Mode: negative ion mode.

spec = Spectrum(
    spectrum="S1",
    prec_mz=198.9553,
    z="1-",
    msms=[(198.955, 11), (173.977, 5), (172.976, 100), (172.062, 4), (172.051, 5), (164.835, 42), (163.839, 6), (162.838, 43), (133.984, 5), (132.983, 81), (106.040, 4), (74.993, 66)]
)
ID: Reads as inorganic or metal-containing ion. Observed at 17.4 min. Collision energy 35.

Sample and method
MS platform: Q Exactive
Treatment: 13C7,15N-labelled homarine
Method: HILIC negative mode DDA
Time: 6 hours
Setting: Puget Sound seawater, 8 m depth, summer
Latitude and longitude as deposited: 48.15 N, 123.01 W
Dose: 90 nM
Material: marine particulate matter on filter
Title: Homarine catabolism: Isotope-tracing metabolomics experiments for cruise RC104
